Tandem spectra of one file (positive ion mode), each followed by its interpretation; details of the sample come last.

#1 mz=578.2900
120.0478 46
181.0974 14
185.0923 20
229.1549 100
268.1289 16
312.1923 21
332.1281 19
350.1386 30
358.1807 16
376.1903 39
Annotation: Ranked ion formulas (unconfirmed): C29H44N3O7S+, score 0.53. If right, neutral C29H43N3O7S, [M+H]+. Assuming C29H44N3O7S+: fragment formulas: 376.1903 C16H30N3O5S+, 358.1807 C16H28N3O4S+, 350.1386 C13H24N3O6S+, 332.1281 C13H22N3O5S+, 312.1923 C15H26N3O4+, 268.1289 C12H18N3O4+, 229.1549 C11H21N2O3+, 185.0923 C8H13N2O3+, 181.0974 C9H13N2O2+, 120.0478 C4H10NOS+. RT = 1.7 min

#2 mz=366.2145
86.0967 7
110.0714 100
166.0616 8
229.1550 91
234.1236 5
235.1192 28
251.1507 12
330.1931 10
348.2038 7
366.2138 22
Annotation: [M+H]+ of C17H27N5O4; a weak lead is CCC(C)C(NC(=O)C1CCCN1C(=O)C(N)Cc1cnc[nH]1)C(=O)O or something close to it. RT = 1.4 min.
Peaks: 366.2138 precursor; 348.2038 C17H26N5O3+ (H2O lost); 330.1931 C17H24N5O2+ (2 H2O lost); 251.1507 C12H19N4O2+; 235.1192 C11H15N4O2+; 234.1236 C12H16N3O2+; 229.1550 C11H21N2O3+; 166.0616 C7H8N3O2+; 110.0714 C5H8N3+; 86.0967 C5H12N+
Possible structures for C17H27N5O4 [M+H]+ (probability): CC(C)CC(NC(=O)C1CCCN1C(=O)C(N)Cc1cnc[nH]1)C(=O)O 0.29; CCC(C)C(NC(=O)C1CCCN1C(=O)C(N)Cc1cnc[nH]1)C(=O)O 0.21; something else 0.50

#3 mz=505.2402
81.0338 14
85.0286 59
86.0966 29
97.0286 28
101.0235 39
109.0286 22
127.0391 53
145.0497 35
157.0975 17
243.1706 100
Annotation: [M+H]+ of C22H36N2O11; a weak lead is CC(C)CC1NC(=O)C(CC(C)C)N(OC2OC(COC(=O)CCC(=O)O)C(O)C(O)C2O)C1=O or something close to it. Likely class: Saccharolipids. RT = 3.2 min.
Peaks: 243.1706 C12H23N2O3+; 157.0975 C7H13N2O2+; 145.0497 C6H9O4+; 127.0391 C6H7O3+; 109.0286 C6H5O2+; 101.0235 C4H5O3+; 97.0286 C5H5O2+; 86.0966 C5H12N+; 85.0286 C4H5O2+; 81.0338 C5H5O+
Possible structures for C22H36N2O11 [M+H]+ (probability): CC(C)CC1NC(=O)C(CC(C)C)N(OC2OC(COC(=O)CCC(=O)O)C(O)C(O)C2O)C1=O 0.21; something else 0.79

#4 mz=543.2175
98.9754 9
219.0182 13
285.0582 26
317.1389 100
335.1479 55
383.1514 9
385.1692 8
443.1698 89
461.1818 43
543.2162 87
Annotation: Ion formula probably C22H36N2NaO12+. Another ion of the same compound would help confirm this. RT = 3.2 min.
Peaks: 543.2162 precursor; 385.1692 C15H29O11+; 383.1514 C13H28NaO11+; 285.0582 C10H14NaO8+

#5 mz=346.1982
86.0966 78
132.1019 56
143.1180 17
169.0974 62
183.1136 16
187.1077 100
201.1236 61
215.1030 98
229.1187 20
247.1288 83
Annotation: Ion formula probably C15H28N3O6+. RT = 1.9 min.
Peaks: 247.1288 C10H19N2O5+ (C5H9NO lost); 229.1187 C10H17N2O4+; 215.1030 C9H15N2O4+; 201.1236 C9H17N2O3+; 187.1077 C8H15N2O3+; 183.1136 C9H15N2O2+; 169.0974 C8H13N2O2+; 143.1180 C7H15N2O+; 132.1019 C6H14NO2+; 86.0966 C5H12N+
Possible structures for C15H27N3O6 [M+H]+ (probability): Leu-Asp-Val, CC(C)CC(N)C(=O)NC(CC(=O)O)C(=O)NC(C(=O)O)C(C)C 0.04; Ile-Asp-Val, CCC(C)C(N)C(=O)NC(CC(=O)O)C(=O)NC(C(=O)O)C(C)C 0.04; Val-Asp-Ile, CCC(C)C(NC(=O)C(CC(=O)O)NC(=O)C(N)C(C)C)C(=O)O 0.04; Val-Asp-Leu, CC(C)CC(NC(=O)C(CC(=O)O)NC(=O)C(N)C(C)C)C(=O)O 0.03; something else 0.85

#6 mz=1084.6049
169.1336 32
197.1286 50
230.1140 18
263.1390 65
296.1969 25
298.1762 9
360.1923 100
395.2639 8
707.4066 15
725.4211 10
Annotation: [M+H]+ of C52H81N11O14; a weak lead is CC(C)C(NC(=O)C(NC(=O)C1CCCN1C(=O)C(NC(=O)C(CCC(N)=O)NC(=O)C(N)C(C)O)C(C)O)C(C)C)C(=O)NC(C(=O)N1CCCC1C(=O)N1CCCC1C(=O)NC(Cc1ccccc1)C(=O)O)C(C)C or something close to it. Likely class: Carboxylic acids and derivatives. RT = 3.0 min.
Peaks: 298.1762 C14H24N3O4+; 296.1969 C15H26N3O3+; 263.1390 C14H19N2O3+; 230.1140 C9H16N3O4+; 197.1286 C10H17N2O2+; 169.1336 C9H17N2O+
Possible structures for C52H81N11O14 [M+H]+ (probability): CC(C)C(NC(=O)C(NC(=O)C1CCCN1C(=O)C(NC(=O)C(CCC(N)=O)NC(=O)C(N)C(C)O)C(C)O)C(C)C)C(=O)NC(C(=O)N1CCCC1C(=O)N1CCCC1C(=O)NC(Cc1ccccc1)C(=O)O)C(C)C 0.35; something else 0.65

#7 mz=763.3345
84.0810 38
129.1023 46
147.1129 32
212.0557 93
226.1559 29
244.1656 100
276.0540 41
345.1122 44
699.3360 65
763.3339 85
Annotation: Ion formula probably C35H51N6O11S+. RT = 2.2 min.
Peaks: 763.3339 precursor; 276.0540 C10H14NO6S+; 244.1656 C11H22N3O3+; 226.1559 C11H20N3O2+; 212.0557 C9H10NO5+; 147.1129 C6H15N2O2+; 129.1023 C6H13N2O+; 84.0810 C5H10N+

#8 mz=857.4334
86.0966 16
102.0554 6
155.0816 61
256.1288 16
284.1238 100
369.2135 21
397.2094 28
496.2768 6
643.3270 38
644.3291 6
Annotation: Small ions: 155.0816 C7H11N2O2+, 102.0554 C4H8NO2+, 86.0966 C5H12N+. RT = 2.3 min

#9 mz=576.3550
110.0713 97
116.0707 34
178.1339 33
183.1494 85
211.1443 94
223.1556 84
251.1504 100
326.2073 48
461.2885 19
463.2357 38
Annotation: Small ions: 116.0707 C5H10NO2+, 110.0713 C5H8N3+. RT = 2.5 min

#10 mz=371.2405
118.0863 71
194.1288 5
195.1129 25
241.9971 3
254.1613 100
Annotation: Small ions: 118.0863 C5H12NO2+. RT = 0.5 min

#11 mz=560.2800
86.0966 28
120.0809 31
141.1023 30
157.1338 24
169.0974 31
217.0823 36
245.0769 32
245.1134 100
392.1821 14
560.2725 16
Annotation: Small ions: 169.0974 C8H13N2O2+, 157.1338 C8H17N2O+, 141.1023 C7H13N2O+, 120.0809 C8H10N+, 86.0966 C5H12N+. Ranked ion formulas (unconfirmed): C29H42N3O6S+, score 0.34. RT = 2.2 min

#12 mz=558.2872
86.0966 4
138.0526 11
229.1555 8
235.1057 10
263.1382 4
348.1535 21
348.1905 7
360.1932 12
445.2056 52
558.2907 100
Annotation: C26H41N5NaO7+; most likely C26H41N5O7 as [M+Na]+. No structure assigned. RT = 3.1 min.
Peaks: 558.2907 precursor; 445.2056 C20H30N4NaO6+; 348.1905 C16H27N3NaO4+; 348.1535 C15H23N3NaO5+; 235.1057 C10H16N2NaO3+; 138.0526 C5H9NNaO2+; 86.0966 C5H12N+
Possible structures for C26H41N5O7 [M+Na]+ (probability): CCC(C)C(NC(=O)C1CCCN1C(=O)C1CCCN1C(=O)C(NC(=O)C1CCC(=O)N1)C(C)C)C(=O)O (in silico) 0.09; CC(C)CC(NC(=O)C1CCCN1C(=O)C1CCCN1C(=O)C(NC(=O)C1CCC(=O)N1)C(C)C)C(=O)O (in silico) 0.04; something else 0.87

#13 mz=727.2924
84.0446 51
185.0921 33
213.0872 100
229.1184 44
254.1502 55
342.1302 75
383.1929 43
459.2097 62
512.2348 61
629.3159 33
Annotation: C27H48N6O15P+; most likely C27H47N6O15P as [M+H]+. No structure assigned. Likely class: Carboxylic acids and derivatives. RT = 1.6 min.
Peaks: 629.3159 C27H45N6O11+ (H3PO4 lost); 254.1502 C12H20N3O3+; 213.0872 C9H13N2O4+; 84.0446 C4H6NO+
Possible structures for C27H47N6O15P [M+H]+ (probability): CC(NC(=O)C(N)C(C)C)C(=O)NC(C(=O)NC(CCC(=O)O)C(=O)NC(CCC(=O)O)C(=O)NC(C(=O)O)C(C)C)C(C)OP(=O)(O)O (in silico) 0.13; something else 0.87

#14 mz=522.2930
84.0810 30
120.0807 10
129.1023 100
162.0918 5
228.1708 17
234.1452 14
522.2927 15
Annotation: Ion formula probably C25H40N5O7+. RT = 2.5 min.
Peaks: 522.2927 precursor; 234.1452 C9H20N3O4+; 228.1708 C11H22N3O2+; 162.0918 C10H12NO+; 129.1023 C6H13N2O+; 120.0807 C8H10N+; 84.0810 C5H10N+
Possible structures for C25H39N5O7 [M+H]+ (probability): CC(C)C(NC(=O)C(N)CCC(=O)O)C(=O)NC(CCCCN)C(=O)NC(Cc1ccccc1)C(=O)O 0.15; CCCCC(NC(=O)C(N)CCCCN)C(=O)NC(Cc1ccccc1)C(=O)NC(CC(=O)O)C(=O)O 0.05; something else 0.80

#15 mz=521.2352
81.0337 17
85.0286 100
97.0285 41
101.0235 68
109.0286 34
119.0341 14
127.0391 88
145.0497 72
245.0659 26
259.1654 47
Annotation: Ion formula probably C22H37N2O12+. RT = 3.1 min.
Peaks: 259.1654 C12H23N2O4+; 245.0659 C10H13O7+; 145.0497 C6H9O4+; 127.0391 C6H7O3+; 119.0341 C4H7O4+; 109.0286 C6H5O2+; 101.0235 C4H5O3+; 97.0285 C5H5O2+; 85.0286 C4H5O2+; 81.0337 C5H5O+

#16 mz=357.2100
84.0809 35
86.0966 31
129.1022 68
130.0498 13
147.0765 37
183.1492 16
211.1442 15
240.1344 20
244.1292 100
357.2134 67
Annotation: Small ions: 147.0765 C5H11N2O3+, 130.0498 C5H8NO3+, 129.1022 C6H13N2O+, 86.0966 C5H12N+, 84.0809 C5H10N+. RT = 0.7 min

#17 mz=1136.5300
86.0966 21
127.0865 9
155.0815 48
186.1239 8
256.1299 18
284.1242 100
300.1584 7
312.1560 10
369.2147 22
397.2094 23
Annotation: Small ions: 155.0815 C7H11N2O2+, 127.0865 C6H11N2O+, 86.0966 C5H12N+. RT = 2.6 min

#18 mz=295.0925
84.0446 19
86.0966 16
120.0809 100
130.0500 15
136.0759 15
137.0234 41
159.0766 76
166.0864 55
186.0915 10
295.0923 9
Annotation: Ion formula probably C13H15N2O6+. RT = 1.5 min.
Peaks: 295.0923 precursor; 186.0915 C12H12NO+; 166.0864 C9H12NO2+; 159.0766 C6H11N2O3+; 137.0234 C7H5O3+; 136.0759 C8H10NO+; 130.0500 C5H8NO3+; 120.0809 C8H10N+; 84.0446 C4H6NO+

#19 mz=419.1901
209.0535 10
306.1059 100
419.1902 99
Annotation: Ion formula probably C23H31O5S+. Possibly formed in the source. RT = 2.0 min

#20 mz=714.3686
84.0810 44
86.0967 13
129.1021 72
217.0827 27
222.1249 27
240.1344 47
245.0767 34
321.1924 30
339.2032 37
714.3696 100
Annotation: Small ions: 129.1021 C6H13N2O+, 86.0967 C5H12N+, 84.0810 C5H10N+. RT = 2.2 min

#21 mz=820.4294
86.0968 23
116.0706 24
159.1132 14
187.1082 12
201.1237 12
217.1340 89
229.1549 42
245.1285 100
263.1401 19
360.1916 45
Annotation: Small ions: 159.1132 C7H15N2O2+, 116.0706 C5H10NO2+, 86.0968 C5H12N+. RT = 2.3 min

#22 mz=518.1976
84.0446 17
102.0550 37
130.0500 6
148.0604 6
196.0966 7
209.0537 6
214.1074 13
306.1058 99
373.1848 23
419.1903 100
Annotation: Small ions: 130.0500 C5H8NO3+, 102.0550 C4H8NO2+, 84.0446 C4H6NO+. Ranked ion formulas (unconfirmed): C21H32N3O12+, score 0.10. RT = 2.4 min

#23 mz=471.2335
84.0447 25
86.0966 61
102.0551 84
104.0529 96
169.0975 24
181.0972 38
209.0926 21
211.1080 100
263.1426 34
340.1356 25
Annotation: Small ions: 169.0975 C8H13N2O2+, 102.0551 C4H8NO2+, 86.0966 C5H12N+, 84.0447 C4H6NO+. RT = 2.6 min

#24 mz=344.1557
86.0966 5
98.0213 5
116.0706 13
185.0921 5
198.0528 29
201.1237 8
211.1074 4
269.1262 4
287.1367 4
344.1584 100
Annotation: Small ions: 116.0706 C5H10NO2+, 86.0966 C5H12N+. RT = 1.5 min

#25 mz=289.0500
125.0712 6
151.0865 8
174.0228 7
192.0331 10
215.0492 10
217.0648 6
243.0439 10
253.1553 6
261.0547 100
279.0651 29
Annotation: Mass differences fit CO to 261.0547. Small ions: 151.0865 C8H11N2O+, 125.0712 C6H9N2O+. Ranked ion formulas (unconfirmed): C10H13N2O6S+, score 0.35. RT = 1.3 min

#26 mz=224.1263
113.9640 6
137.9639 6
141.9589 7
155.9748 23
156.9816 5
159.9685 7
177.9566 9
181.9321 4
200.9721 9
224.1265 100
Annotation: The ion is C10H19NNaO3+. Another ion of the same compound would help confirm this. RT = 2.7 min

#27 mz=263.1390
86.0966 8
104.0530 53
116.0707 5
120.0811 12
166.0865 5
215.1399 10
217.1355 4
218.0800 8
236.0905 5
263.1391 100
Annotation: The ion is C14H19N2O3+. Possibly formed in the source. RT = 2.3 min

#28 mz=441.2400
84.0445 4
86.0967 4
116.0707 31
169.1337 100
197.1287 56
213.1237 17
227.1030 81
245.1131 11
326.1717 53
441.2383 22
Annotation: Small ions: 169.1337 C9H17N2O+, 116.0707 C5H10NO2+. RT = 1.3 min

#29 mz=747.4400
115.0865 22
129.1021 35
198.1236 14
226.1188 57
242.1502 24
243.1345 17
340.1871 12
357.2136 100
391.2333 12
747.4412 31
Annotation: [M+H]+ of C36H58N8O9; a weak lead is CC(C)CC(NC(=O)C(CCC(N)=O)NC(=O)C1CCCN1C(=O)C(NC(=O)C(CCCCN)NC(=O)C(N)Cc1ccc(O)cc1)C(C)C)C(=O)O or something close to it. Likely class: Carboxylic acids and derivatives. RT = 2.4 min.
Peaks: 747.4412 precursor; 242.1502 C11H20N3O3+; 226.1188 C10H16N3O3+; 198.1236 C9H16N3O2+; 129.1021 C6H13N2O+; 115.0865 C5H11N2O+
Possible structures for C36H58N8O9 [M+H]+ (probability): CC(C)CC(NC(=O)C(CCC(N)=O)NC(=O)C1CCCN1C(=O)C(NC(=O)C(CCCCN)NC(=O)C(N)Cc1ccc(O)cc1)C(C)C)C(=O)O 0.21; something else 0.79

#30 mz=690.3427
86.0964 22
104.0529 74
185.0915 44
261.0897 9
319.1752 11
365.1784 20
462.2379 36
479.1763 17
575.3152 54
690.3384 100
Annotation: Small ions: 86.0964 C5H12N+. RT = 2.5 min

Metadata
Listed for the study as a whole: Pseudomonas, Bacillus
Instrument: Q Exactive
Time: 72 hours
Data set: Pseud Bac timecourse
Repository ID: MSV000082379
